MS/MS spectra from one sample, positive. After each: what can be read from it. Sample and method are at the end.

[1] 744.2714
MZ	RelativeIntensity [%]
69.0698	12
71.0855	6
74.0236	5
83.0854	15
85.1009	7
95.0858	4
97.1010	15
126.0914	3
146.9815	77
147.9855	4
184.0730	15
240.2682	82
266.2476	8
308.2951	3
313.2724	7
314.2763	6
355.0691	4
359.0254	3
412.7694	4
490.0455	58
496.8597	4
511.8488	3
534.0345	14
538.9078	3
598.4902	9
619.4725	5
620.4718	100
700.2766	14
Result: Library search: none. No formula scored well. By mass alone: 97.1010 C7H13+, 85.1009 C6H13+, 83.0854 C6H11+, 74.0236 C2H4NO2+, 71.0855 C5H11+, 69.0698 C5H9+. Elutes at 23.1 min.

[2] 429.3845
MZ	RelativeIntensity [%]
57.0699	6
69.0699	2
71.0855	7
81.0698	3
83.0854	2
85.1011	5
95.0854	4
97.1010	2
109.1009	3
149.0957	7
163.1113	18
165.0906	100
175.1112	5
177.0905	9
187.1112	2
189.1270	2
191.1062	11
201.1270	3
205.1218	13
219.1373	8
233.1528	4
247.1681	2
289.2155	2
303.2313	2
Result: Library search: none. No formula scored well. By mass alone: 163.1113 C11H15O+, 149.0957 C10H13O+, 71.0855 C5H11+, 57.0699 C4H9+. Elutes at 23.1 min.

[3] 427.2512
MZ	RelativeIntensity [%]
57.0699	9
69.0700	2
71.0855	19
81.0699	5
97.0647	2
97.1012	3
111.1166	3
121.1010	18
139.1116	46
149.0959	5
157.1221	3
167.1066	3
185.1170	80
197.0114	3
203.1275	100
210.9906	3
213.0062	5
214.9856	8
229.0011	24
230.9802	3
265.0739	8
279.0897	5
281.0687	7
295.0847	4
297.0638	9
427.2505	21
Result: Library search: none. Candidate ion formulas, none certain: C23H39O5S+ (score 0.37, explains 63%). By mass alone: 139.1116 C9H15O+, 121.1010 C9H13+, 81.0699 C6H9+, 71.0855 C5H11+, 57.0699 C4H9+. Elutes at 23.1 min.

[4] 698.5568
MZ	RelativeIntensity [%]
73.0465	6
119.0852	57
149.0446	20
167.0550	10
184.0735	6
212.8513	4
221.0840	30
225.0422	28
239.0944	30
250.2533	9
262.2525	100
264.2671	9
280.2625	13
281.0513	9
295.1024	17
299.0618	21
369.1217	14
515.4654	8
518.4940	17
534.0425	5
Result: A weak lead: HexCer 34:2;O2, C40H75NO8, [M+H]+. Elutes at 23.1 min.

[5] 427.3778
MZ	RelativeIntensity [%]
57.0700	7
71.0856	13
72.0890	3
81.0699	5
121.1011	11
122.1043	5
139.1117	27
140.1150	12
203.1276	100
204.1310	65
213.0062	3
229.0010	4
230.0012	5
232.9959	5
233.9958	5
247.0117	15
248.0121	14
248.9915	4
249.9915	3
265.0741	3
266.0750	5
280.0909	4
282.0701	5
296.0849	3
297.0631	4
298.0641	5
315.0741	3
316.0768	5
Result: Ion C26H51O4+, likely [M+H]+ of C26H50O4; structure open. Class: Fatty Acyls. This scan alone may not settle the call. Elutes at 23.1 min.
Ranked candidates for C26H50O4 [M+H]+: bis (2ethylhexyl) sebacate, CCCCC(CC)COC(=O)CCCCCCCCC(=O)OCC(CC)CCCC (19%); Dioctyl sebacate, CCCCCCCCOC(=O)CCCCCCCCC(=O)OCCCCCCCC (12%); bis(6-methylheptyl) decanedioate, CC(C)CCCCCOC(=O)CCCCCCCCC(=O)OCCCCCC(C)C (3%); none of these (66%)

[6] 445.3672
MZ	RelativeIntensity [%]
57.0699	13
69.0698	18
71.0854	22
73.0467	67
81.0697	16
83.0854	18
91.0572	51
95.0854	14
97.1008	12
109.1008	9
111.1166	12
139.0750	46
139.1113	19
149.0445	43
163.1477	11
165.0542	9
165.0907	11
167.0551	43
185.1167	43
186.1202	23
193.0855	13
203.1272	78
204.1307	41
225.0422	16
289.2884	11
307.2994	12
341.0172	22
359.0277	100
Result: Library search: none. No formula scored well. By mass alone: 139.1113 C9H15O+, 111.1166 C8H15+, 95.0854 C7H11+, 83.0854 C6H11+, 81.0697 C6H9+, 71.0854 C5H11+, 69.0698 C5H9+, 57.0699 C4H9+. Elutes at 23.2 min.

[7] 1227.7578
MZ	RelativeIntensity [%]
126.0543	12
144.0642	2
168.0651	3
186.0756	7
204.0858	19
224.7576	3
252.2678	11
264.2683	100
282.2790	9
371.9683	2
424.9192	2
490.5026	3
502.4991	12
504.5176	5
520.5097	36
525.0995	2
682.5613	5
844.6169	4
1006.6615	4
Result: Main product ions: 264.2683 C18H34N+, 252.2678 C17H34N+, 204.0858 C8H14NO5+, 126.0543 C6H8NO2+. Tentatively CCCCCCCCCCCCCC=CC(O)C(COC1OC(CO)C(OC2OC(COC3OC(CO)C(O)C(O)C3NC(C)=O)C(O)C(OC3OC(CO)C(O)C(O)C3O)C2O)C(O)C1O)NC(=O)CCCCCCCCCCCCCCC or a related isomer (C60H110N2O23, [M+H]+). Class: Sphingolipids. Elutes at 23.2 min.
Ranked candidates for C60H110N2O23 [M+H]+: Gb4Cer d18:1/16:0, CCCCCCCCCCCCCC=CC(O)C(COC1OC(CO)C(OC2OC(CO)C(OC3OC(CO)C(O)C(OC4OC(CO)C(O)C(O)C4NC(C)=O)C3O)C(O)C2O)C(O)C1O)NC(=O)CCCCCCCCCCCCCCC (22%); iGb4Cer d18:1/16:0, CCCCCCCCCCCCCC=CC(O)C(COC1OC(CO)C(OC2OC(CO)C(O)C(OC3OC(CO)C(O)C(OC4OC(CO)C(O)C(O)C4NC(C)=O)C3O)C2O)C(O)C1O)NC(=O)CCCCCCCCCCCCCCC (4%); CCCCCCCCCCCCCC=CC(O)C(COC1OC(CO)C(OC2OC(CO)C(OC3OC(CO)C(O)C(O)C3NC(C)=O)C(OC3OC(CO)C(O)C(O)C3O)C2O)C(O)C1O)NC(=O)CCCCCCCCCCCCCCC (4%); CCCCCCCCCCCCCC=CC(O)C(COC1OC(CO)C(OC2OC(COC3OC(CO)C(O)C(O)C3NC(C)=O)C(O)C(OC3OC(CO)C(O)C(O)C3O)C2O)C(O)C1O)NC(=O)CCCCCCCCCCCCCCC (4%); none of these (66%)

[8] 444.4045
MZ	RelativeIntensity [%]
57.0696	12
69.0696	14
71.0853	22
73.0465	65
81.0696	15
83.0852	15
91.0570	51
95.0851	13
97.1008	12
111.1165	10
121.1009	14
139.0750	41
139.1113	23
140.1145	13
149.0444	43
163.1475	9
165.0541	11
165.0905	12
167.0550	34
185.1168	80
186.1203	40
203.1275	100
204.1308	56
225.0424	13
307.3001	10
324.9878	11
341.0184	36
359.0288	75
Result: Main product ions: 203.1275 C10H19O4+, 185.1168 C10H17O3+, 139.1113 C9H15O+, 139.0750 C8H11O2+, 83.0852 C6H11+, 71.0853 C5H11+. Ion C26H54NO4+, likely [M+NH4]+ of C26H50O4; structure open. Some main peaks are unassigned, so the spectrum may be mixed. Elutes at 23.2 min.

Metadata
Organism or sample type: Homo sapiens
Instrument: Orbitrap Eclipse
Material: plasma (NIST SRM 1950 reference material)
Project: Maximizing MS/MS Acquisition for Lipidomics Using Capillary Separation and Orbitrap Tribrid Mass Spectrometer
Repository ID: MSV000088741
